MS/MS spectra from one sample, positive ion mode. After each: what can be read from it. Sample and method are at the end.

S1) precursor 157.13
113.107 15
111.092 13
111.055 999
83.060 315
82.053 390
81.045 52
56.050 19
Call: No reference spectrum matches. No confident formula. By mass alone: 83.060 C4H7N2+. tR 10.2 min.

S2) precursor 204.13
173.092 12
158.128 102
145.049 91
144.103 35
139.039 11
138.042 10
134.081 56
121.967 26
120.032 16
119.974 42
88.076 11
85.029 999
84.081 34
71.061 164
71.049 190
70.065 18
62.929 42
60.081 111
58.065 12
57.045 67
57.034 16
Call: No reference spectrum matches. No confident formula. By mass alone: 57.045 C2H5N2+. tR 10.1 min.

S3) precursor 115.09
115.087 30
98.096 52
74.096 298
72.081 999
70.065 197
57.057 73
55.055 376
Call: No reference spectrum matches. No confident formula. tR 10.2 min.

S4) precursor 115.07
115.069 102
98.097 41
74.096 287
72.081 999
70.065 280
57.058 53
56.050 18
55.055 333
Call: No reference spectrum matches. No confident formula. tR 10.0 min.

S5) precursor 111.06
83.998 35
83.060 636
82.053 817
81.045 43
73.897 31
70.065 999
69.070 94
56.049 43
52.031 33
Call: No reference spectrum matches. No confident formula. tR 10.0 min.

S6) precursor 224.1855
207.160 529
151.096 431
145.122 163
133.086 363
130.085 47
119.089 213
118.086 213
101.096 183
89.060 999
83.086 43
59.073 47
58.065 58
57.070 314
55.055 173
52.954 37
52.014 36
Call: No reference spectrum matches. No confident formula. tR 10.0 min.

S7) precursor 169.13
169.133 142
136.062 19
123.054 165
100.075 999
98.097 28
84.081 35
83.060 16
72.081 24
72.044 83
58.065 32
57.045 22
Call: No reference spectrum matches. No confident formula. tR 10.2 min.

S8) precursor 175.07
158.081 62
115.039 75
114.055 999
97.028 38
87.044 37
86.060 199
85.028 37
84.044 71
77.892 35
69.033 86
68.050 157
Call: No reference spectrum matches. No confident formula. By mass alone: 115.039 C5H7O3+, 114.055 C5H8NO2+, 86.060 C4H8NO+, 84.044 C4H6NO+, 69.033 C4H5O+, 68.050 C4H6N+. tR 10.0 min.

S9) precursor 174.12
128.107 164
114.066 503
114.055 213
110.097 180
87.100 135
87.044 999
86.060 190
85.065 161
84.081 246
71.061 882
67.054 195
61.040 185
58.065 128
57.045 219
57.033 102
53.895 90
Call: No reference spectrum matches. No confident formula. By mass alone: 114.066 C4H8N3O+. tR 10.1 min.

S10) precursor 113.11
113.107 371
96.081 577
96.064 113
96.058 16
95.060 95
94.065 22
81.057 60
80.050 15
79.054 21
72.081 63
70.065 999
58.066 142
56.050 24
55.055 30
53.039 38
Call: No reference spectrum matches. No confident formula. tR 10.1 min.

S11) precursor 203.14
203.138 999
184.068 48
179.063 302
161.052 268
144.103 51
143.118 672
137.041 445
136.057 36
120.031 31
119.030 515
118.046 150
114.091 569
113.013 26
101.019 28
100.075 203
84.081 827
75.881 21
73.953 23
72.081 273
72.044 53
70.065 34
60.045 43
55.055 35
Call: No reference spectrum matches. No confident formula. By mass alone: 143.118 C7H15N2O+, 114.091 C6H12NO+, 84.081 C5H10N+, 72.081 C4H10N+, 72.044 C3H6NO+, 60.045 C2H6NO+. Commonly read as 84.081 (lysine or pipecolate immonium), though other structures fit. tR 10.2 min.

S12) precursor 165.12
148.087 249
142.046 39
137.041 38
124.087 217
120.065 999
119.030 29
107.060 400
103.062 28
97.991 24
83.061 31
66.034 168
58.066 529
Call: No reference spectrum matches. No confident formula. tR 10.0 min.

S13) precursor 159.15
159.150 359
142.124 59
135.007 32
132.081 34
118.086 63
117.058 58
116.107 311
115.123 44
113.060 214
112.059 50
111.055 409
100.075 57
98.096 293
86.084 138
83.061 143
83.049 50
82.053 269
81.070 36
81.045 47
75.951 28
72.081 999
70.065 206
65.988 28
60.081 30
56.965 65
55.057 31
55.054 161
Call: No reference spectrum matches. No confident formula. By mass alone: 116.107 C6H14NO+, 100.075 C5H10NO+, 98.096 C6H12N+, 72.081 C4H10N+, 70.065 C4H8N+, 55.054 C4H7+. Commonly read as 70.065 (proline immonium), though other structures fit. tR 10.2 min.

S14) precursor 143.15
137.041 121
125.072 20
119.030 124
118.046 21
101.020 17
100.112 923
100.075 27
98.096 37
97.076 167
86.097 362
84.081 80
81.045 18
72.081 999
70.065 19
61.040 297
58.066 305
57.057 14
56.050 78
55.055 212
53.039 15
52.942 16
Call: The ion at 72.081 would be the monomer if this is a proton-bound dimer. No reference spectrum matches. No confident formula. tR 10.1 min.

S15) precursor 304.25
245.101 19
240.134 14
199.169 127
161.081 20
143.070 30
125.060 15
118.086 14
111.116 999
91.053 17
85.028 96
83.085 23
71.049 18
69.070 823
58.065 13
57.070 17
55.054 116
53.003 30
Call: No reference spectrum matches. No confident formula. By mass alone: 111.116 C8H15+, 85.028 C4H5O2+, 69.070 C5H9+, 55.054 C4H7+. tR 10.0 min.

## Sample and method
Organism or sample type: Homo sapiens
Mass spectrometer: Q Exactive
Preparation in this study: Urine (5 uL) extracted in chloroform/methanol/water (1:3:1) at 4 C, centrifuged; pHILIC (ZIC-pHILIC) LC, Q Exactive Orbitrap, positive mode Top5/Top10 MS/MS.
Clinical group: resistant hypertension patients
Method: pHILIC, Q Exactive, positive mode MS/MS
Material: urine
Smoking: ExSmoker
Extract: chloroform/methanol/water (1:3:1)
Dataset: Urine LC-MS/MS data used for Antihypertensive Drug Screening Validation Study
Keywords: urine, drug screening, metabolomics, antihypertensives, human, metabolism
